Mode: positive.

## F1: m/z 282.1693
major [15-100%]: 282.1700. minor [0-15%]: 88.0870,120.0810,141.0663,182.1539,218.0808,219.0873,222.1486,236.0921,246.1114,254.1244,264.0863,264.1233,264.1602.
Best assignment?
By mass alone: 120.0810 C8H10N+, 88.0870 C3H10N3+. Commonly read as 120.0810 (phenylalanine immonium), though other structures fit. No formula scored well. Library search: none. Retention time: 158 s.

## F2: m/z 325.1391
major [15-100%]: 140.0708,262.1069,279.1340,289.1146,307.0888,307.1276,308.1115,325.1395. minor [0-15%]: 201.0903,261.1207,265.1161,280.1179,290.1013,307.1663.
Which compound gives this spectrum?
By mass alone: 140.0708 C7H10NO2+. No formula scored well. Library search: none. Retention time: 159 s.

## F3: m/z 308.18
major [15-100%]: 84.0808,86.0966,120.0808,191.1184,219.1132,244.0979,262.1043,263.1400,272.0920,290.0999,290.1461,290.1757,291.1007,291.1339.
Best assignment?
By mass alone: 120.0808 C8H10N+, 86.0966 C5H12N+, 84.0808 C5H10N+. Commonly read as 120.0808 (phenylalanine immonium), 86.0966 (leucine or isoleucine immonium), 84.0808 (lysine or pipecolate immonium), though other structures fit. No formula scored well. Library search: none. Retention time: 159 s.

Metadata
Source given for the study: environmental samples
Instrument: Q Exactive
Preparation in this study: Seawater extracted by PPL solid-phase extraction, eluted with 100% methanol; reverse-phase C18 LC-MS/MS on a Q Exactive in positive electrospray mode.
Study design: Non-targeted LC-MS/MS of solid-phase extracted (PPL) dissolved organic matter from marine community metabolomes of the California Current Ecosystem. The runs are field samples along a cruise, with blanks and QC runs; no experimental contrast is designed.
Material: seawater dissolved organic matter
Extract: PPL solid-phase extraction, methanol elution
Latitude and longitude as deposited: 34.85 N, 121.60 W
Method: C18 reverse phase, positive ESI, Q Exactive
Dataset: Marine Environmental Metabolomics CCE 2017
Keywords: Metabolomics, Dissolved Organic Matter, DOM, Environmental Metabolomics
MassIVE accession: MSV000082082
